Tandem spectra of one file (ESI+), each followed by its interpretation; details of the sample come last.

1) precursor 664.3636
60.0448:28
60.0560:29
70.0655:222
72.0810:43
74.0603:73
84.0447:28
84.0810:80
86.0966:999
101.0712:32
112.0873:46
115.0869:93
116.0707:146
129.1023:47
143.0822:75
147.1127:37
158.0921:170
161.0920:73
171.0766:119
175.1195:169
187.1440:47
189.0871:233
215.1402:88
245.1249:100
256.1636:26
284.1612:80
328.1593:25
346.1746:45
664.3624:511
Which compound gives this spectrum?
Low-mass fragments fit 171.0766 C7H11N2O3+, 161.0920 C6H13N2O3+, 158.0921 C6H12N3O2+, 116.0707 C5H10NO2+, 115.0869 C5H11N2O+, 86.0966 C5H12N+, 84.0810 C5H10N+, 74.0603 C3H8NO+, 70.0655 C4H8N+. RT = 22 s

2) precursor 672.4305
70.0655:415 "C4H8N+"
72.0812:129 "C4H10N+"
83.0604:97 "C4H7N2+"
84.0446:650 "C4H6NO+"
84.0811:264 "C5H10N+"
86.0966:999 "C5H12N+"
101.0711:313 "C4H9N2O+"
102.0551:421 "C4H8NO2+"
129.0661:269 "C5H9N2O2+"
129.1024:294
130.0864:177 "C6H12NO2+"
141.0662:66 "C6H9N2O2+"
147.1130:230 "C6H15N2O2+"
157.1337:183 "C8H17N2O+"
167.0815:103 "C8H11N2O2+"
185.1288:197 "C9H17N2O2+"
196.1447:197 "C10H18N3O+"
197.1289:399 "C10H17N2O2+"
200.1392:124 "C9H18N3O2+"
214.1555:211 "C10H20N3O2+"
225.1239:98 "C11H17N2O3+"
240.0983:137 "C10H14N3O4+"
241.0816:117 "C10H13N2O5+"
242.1508:72 "C11H20N3O3+"
258.1454:178
259.0916:90
298.2114:67
672.4352:120 "C31H58N7O9+ precursor"
What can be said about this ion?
Likely formula C31H57N7O9 ([M+H]+, ion C31H58N7O9+). A better scan would help confirm this. (p = 0.85). RT = 132 s

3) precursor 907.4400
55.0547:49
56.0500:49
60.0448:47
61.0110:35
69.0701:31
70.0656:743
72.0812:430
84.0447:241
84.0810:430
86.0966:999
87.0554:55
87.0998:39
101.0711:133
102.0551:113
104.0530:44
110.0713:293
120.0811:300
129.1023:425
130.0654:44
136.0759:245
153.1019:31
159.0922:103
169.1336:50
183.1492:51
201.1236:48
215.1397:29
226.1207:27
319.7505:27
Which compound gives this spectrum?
Low-mass fragments fit 159.0922 C10H11N2+, 136.0759 C8H10NO+, 120.0811 C8H10N+, 110.0713 C5H8N3+, 102.0551 C4H8NO2+, 101.0711 C4H9N2O+, 87.0554 C3H7N2O+, 86.0966 C5H12N+, 84.0810 C5H10N+, 84.0447 C4H6NO+, 72.0812 C4H10N+, 70.0656 C4H8N+. RT = 266 s

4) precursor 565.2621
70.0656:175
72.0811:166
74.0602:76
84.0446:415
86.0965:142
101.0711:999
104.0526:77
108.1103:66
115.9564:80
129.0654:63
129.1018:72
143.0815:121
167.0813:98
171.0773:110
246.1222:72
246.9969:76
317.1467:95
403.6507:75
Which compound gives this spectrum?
Low-mass fragments fit 143.0815 C6H11N2O2+, 129.0654 C5H9N2O2+, 101.0711 C4H9N2O+, 86.0965 C5H12N+, 84.0446 C4H6NO+, 74.0602 C3H8NO+, 72.0811 C4H10N+, 70.0656 C4H8N+. RT = 69 s

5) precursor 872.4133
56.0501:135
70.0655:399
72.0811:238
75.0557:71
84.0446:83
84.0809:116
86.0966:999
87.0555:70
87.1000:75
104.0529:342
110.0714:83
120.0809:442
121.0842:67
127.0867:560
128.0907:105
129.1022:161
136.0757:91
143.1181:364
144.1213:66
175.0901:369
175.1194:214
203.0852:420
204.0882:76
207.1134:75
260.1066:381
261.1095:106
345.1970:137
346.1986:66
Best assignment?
Low-mass fragments fit 143.1181 C7H15N2O+, 136.0757 C8H10NO+, 127.0867 C6H11N2O+, 120.0809 C8H10N+, 110.0714 C5H8N3+, 87.0555 C3H7N2O+, 86.0966 C5H12N+, 84.0809 C5H10N+, 84.0446 C4H6NO+, 75.0557 C2H7N2O+, 72.0811 C4H10N+, 70.0655 C4H8N+, 56.0501 C3H6N+. RT = 244 s

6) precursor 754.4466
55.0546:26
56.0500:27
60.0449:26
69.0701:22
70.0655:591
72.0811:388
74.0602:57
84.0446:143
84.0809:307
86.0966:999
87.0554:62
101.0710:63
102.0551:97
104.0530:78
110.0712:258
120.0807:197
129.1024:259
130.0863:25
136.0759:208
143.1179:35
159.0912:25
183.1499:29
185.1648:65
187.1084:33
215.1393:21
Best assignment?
Low-mass fragments fit 136.0759 C8H10NO+, 120.0807 C8H10N+, 110.0712 C5H8N3+, 102.0551 C4H8NO2+, 101.0710 C4H9N2O+, 87.0554 C3H7N2O+, 86.0966 C5H12N+, 84.0809 C5H10N+, 84.0446 C4H6NO+, 74.0602 C3H8NO+, 72.0811 C4H10N+, 70.0655 C4H8N+. RT = 246 s

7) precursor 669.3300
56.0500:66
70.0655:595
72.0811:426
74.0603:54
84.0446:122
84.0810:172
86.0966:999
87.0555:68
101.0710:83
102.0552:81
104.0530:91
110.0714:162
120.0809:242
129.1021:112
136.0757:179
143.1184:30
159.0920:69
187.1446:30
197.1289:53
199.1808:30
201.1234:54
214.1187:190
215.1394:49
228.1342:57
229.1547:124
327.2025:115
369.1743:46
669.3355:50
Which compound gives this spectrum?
Low-mass fragments fit 159.0920 C10H11N2+, 136.0757 C8H10NO+, 120.0809 C8H10N+, 110.0714 C5H8N3+, 102.0552 C4H8NO2+, 101.0710 C4H9N2O+, 87.0555 C3H7N2O+, 86.0966 C5H12N+, 84.0810 C5H10N+, 84.0446 C4H6NO+, 74.0603 C3H8NO+, 72.0811 C4H10N+, 70.0655 C4H8N+, 56.0500 C3H6N+. RT = 214 s

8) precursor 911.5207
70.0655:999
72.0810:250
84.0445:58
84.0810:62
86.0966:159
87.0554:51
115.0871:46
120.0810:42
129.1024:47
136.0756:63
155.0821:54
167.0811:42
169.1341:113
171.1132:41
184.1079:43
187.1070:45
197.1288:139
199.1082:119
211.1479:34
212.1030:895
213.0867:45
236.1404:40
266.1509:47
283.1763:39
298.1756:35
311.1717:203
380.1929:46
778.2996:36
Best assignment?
Low-mass fragments fit 169.1341 C9H17N2O+, 155.0821 C7H11N2O2+, 87.0554 C3H7N2O+, 86.0966 C5H12N+, 84.0810 C5H10N+, 84.0445 C4H6NO+, 72.0810 C4H10N+, 70.0655 C4H8N+. RT = 178 s

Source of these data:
Source: Mus musculus
MS platform: Q Exactive
Method: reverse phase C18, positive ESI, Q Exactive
Extract: methanol-water (1:1)
Data set: ABX 3D Mouse Plates 1-16
Repository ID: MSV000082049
